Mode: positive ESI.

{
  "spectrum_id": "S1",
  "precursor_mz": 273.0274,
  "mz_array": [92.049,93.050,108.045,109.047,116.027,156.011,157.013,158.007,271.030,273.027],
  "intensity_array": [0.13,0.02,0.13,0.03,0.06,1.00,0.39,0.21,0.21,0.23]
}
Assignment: Small ions: 108.045 C6H6NO+, 92.049 C6H6N+. No formula scored well. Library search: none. Observed at 161 s.

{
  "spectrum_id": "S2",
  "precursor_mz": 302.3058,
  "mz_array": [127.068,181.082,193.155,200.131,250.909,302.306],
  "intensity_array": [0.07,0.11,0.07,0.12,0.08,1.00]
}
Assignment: Ion formula C18H40NO2+; adduct and structure open. Observed at 333 s.

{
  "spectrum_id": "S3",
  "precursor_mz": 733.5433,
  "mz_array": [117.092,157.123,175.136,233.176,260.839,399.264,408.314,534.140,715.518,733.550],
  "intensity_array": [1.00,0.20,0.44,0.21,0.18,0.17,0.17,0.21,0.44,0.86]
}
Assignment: Small ions: 157.123 C9H17O2+. No formula scored well. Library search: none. Observed at 339 s.

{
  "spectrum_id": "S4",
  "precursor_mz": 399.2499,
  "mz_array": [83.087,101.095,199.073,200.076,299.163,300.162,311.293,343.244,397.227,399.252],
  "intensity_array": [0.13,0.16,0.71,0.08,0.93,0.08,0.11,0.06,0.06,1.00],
  "assignment": ["","C6H13O+","C6H16O5P+","","C12H28O6P+ loss of C6H12O","","","","","precursor"]
}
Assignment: Likely Tri(butoxyethyl)phosphate, CCCCOCCOP(=O)(OCCOCCCC)OCCOCCCC or a close isomer (C18H39O7P, [M+H]+). Likely class: Organic phosphoric acids and derivatives. This scan alone may not settle the call. Observed at 446 s.
Candidates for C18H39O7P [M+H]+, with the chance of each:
  Tri(butoxyethyl)phosphate, CCCCOCCOP(=O)(OCCOCCCC)OCCOCCCC 0.40
  tris[1-(2-methylpropoxy)ethyl] phosphate, CC(C)COC(C)OP(=O)(OC(C)OCC(C)C)OC(C)OCC(C)C 0.11
  tris(3-propoxypropyl) phosphate, CCCOCCCOP(=O)(OCCCOCCC)OCCCOCCC 0.03
  something else 0.46

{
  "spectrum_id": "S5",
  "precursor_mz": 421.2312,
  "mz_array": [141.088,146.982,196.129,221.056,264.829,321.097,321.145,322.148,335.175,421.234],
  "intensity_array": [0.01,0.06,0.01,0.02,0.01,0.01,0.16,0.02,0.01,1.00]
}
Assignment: Ion formula C18H39NaO7P+; adduct and structure open. This scan alone may not settle the call. Observed at 493 s.

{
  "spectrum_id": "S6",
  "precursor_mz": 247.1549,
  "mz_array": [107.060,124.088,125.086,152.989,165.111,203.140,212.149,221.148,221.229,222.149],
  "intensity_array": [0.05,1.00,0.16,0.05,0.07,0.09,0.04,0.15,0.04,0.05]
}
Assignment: Candidate ion formulas, none certain: C12H23O5+ 0.28; C13H19N4O+ 0.13. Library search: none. Observed at 495 s.

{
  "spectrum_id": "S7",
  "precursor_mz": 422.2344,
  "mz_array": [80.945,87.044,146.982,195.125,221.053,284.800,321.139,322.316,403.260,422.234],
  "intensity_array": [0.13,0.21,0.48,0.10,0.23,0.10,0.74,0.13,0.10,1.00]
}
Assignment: Ion formula probably C18H39NaO7P+. What was isolated is the M+1 isotope of that ion. Observed at 497 s.

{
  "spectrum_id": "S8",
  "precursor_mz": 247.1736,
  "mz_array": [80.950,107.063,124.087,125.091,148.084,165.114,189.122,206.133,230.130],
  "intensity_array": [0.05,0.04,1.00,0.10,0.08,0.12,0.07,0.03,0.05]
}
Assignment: Candidate ion formulas, none certain: C13H27O2S+ 0.16. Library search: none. Observed at 552 s.

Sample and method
Sample origin: Homo sapiens
Instrument: maXis
Study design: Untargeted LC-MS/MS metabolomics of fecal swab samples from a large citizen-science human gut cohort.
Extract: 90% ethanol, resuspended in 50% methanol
Material: feces
Data set: AmericanGut3K dataset
